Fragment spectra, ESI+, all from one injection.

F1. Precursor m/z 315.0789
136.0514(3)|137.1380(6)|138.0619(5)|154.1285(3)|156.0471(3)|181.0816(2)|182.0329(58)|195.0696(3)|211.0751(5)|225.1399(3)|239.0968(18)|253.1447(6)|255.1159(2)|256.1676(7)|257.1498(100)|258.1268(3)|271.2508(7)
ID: Tentative composition C10H16N2NaO8+. This scan alone may not settle the call. Much of the strong signal is not assigned to this ion. RT = 2.0 min

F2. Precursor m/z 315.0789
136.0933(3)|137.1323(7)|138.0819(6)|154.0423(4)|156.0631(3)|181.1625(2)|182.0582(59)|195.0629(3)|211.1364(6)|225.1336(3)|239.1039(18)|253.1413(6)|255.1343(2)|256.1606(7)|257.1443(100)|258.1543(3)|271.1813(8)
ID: The ion is C10H16N2NaO8+. This scan alone may not settle the call. Much of the strong signal is not assigned to this ion. RT = 2.0 min

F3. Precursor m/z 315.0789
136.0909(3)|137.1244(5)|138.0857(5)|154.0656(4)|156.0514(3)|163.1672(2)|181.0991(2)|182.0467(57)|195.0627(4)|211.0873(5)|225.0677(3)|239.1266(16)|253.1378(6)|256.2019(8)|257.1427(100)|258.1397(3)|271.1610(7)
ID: The ion is C10H16N2NaO8+. This scan alone may not settle the call. Much of the strong signal is not assigned to this ion. RT = 1.9 min

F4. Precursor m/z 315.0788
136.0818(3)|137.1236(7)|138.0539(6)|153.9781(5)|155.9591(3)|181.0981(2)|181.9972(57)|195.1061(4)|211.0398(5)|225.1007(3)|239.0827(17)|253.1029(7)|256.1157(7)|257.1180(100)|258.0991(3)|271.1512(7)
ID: Tentative composition C10H16N2NaO8+. This scan alone may not settle the call. Much of the strong signal is not assigned to this ion. RT = 1.9 min

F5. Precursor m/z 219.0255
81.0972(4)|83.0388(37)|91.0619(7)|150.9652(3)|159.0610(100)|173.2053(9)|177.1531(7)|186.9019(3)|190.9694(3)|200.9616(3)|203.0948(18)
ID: Reads as inorganic or metal-containing ion. This scan alone may not settle the call. Confidence 0.77. RT = 1.9 min

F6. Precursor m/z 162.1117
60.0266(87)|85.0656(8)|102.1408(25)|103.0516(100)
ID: Tentative composition C7H16NO3+. This scan alone may not settle the call. Much of the strong signal is not assigned to this ion. RT = 1.9 min

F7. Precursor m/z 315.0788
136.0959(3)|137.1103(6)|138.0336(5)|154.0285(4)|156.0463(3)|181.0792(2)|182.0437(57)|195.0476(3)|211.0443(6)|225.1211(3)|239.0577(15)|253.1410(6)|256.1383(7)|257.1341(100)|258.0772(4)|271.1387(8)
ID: The ion is C10H16N2NaO8+. This scan alone may not settle the call. Much of the strong signal is not assigned to this ion. RT = 2.0 min

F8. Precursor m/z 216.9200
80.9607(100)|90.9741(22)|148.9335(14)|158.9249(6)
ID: Reads as inorganic or metal-containing ion. Confidence 0.65. RT = 1.8 min

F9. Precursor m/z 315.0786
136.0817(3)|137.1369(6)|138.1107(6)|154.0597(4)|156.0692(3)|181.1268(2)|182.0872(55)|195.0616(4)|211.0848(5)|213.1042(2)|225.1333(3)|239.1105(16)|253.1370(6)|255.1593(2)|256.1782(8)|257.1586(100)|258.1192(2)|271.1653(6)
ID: Tentative composition C10H16N2NaO8+. This scan alone may not settle the call. Much of the strong signal is not assigned to this ion. RT = 1.9 min

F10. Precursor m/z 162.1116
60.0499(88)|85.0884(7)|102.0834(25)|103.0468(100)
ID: Tentative composition C7H16NO3+. This scan alone may not settle the call. Much of the strong signal is not assigned to this ion. RT = 1.9 min

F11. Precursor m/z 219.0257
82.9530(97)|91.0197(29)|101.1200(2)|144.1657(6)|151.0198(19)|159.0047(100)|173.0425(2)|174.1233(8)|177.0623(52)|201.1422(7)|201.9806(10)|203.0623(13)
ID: Reads as inorganic or metal-containing ion. This scan alone may not settle the call. Confidence 0.78. RT = 1.9 min

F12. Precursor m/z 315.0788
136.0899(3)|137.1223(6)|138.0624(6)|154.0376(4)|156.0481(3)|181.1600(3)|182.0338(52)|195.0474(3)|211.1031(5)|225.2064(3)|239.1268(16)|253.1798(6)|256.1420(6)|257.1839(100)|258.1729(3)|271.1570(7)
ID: Tentative composition C10H16N2NaO8+. This scan alone may not settle the call. Much of the strong signal is not assigned to this ion. RT = 2.0 min

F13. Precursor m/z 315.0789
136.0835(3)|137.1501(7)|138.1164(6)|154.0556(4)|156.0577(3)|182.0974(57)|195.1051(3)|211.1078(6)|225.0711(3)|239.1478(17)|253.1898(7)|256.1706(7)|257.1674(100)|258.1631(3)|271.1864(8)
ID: Tentative composition C10H16N2NaO8+. This scan alone may not settle the call. Much of the strong signal is not assigned to this ion. RT = 1.9 min

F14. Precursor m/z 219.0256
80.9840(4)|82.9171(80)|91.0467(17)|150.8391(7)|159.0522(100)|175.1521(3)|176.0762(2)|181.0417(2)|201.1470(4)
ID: Reads as inorganic or metal-containing ion. This scan alone may not settle the call. Confidence 0.77. RT = 1.9 min

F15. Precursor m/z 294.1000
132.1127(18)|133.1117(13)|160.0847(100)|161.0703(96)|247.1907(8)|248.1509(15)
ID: Tentative composition C10H17N2O8+. What was isolated is the M+1 isotope of that ion. Confidence 0.53. RT = 2.0 min

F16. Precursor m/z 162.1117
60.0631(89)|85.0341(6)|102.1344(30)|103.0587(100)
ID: Tentative composition C7H16NO3+. This scan alone may not settle the call. Much of the strong signal is not assigned to this ion. RT = 1.9 min

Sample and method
Species: Homo sapiens
MS platform: LTQ Orbitrap Velos (Thermo Scientific)
This injection: material: maternal plasma
Title: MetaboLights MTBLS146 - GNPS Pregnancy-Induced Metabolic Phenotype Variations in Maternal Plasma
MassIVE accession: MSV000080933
